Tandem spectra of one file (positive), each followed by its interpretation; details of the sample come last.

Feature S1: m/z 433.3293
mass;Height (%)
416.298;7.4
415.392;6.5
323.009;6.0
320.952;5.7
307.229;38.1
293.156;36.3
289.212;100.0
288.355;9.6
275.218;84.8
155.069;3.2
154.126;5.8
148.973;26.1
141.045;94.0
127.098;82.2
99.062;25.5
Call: Ion formula probably C27H45O4+. This scan alone may not settle the call. Much of the strong signal is not assigned to this ion. Eluted at 87.7 min.

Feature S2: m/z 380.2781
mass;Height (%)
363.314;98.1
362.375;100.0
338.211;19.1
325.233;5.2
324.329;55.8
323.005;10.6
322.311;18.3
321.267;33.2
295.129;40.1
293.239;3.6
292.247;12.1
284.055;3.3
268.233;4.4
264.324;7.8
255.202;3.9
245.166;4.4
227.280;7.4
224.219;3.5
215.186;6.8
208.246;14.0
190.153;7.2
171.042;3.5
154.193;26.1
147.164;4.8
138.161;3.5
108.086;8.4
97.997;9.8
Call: Ion formula probably C22H38NO4+. Much of the strong signal is not assigned to this ion. Eluted at 87.8 min.

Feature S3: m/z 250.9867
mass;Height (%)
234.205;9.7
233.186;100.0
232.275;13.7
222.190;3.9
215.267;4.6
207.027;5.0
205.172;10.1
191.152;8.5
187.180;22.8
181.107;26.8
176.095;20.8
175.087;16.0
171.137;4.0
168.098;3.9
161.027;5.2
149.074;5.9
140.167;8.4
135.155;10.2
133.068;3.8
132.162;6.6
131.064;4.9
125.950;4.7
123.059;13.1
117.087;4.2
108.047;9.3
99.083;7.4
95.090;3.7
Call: Reads as inorganic or metal-containing ion. This scan alone may not settle the call. Eluted at 87.8 min.

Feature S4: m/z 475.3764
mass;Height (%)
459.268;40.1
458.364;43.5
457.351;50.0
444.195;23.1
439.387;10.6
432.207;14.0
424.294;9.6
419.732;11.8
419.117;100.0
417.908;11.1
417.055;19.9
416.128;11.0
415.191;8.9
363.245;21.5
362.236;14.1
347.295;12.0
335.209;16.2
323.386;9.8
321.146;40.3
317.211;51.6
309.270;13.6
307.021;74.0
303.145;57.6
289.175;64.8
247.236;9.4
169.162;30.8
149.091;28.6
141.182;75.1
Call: Ion formula probably C30H51O4+. Much of the strong signal is not assigned to this ion. Eluted at 87.8 min.

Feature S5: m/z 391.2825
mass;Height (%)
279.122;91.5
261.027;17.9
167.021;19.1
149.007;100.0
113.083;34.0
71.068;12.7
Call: Ion formula probably C24H39O4+. This scan alone may not settle the call. Much of the strong signal is not assigned to this ion. Eluted at 87.9 min.

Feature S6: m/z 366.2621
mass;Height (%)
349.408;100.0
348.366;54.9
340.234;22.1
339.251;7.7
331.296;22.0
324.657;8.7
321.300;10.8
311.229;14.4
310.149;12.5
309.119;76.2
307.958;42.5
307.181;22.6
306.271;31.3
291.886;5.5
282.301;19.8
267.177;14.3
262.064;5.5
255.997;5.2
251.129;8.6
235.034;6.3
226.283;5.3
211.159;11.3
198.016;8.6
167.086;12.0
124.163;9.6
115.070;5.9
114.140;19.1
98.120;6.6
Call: Ion formula probably C21H36NO4+. This scan alone may not settle the call. Much of the strong signal is not assigned to this ion. Eluted at 87.9 min.

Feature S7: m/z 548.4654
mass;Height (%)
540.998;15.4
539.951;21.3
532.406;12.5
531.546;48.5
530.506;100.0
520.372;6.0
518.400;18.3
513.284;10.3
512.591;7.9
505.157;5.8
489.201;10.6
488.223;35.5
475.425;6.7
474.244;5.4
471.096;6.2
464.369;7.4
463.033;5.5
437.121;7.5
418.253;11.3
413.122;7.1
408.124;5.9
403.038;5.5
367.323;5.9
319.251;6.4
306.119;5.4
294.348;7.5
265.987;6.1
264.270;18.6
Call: Ion formula probably C34H62NO4+. This scan alone may not settle the call. Much of the strong signal is not assigned to this ion. Eluted at 88.0 min.

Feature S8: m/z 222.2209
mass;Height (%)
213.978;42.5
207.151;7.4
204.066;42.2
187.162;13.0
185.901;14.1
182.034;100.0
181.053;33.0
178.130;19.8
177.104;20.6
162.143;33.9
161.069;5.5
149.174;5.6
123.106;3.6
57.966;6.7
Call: Ion formula probably C15H28N+. This scan alone may not settle the call. Much of the strong signal is not assigned to this ion. Eluted at 88.0 min.

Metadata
Organism: Homo sapiens
MS platform: LTQ Orbitrap Velos
Method: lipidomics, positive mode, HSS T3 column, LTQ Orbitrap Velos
Treatment: mock infection
Material: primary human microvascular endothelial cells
Extract: MPLEx chloroform phase (lipids)
Time: 12 h
Dataset: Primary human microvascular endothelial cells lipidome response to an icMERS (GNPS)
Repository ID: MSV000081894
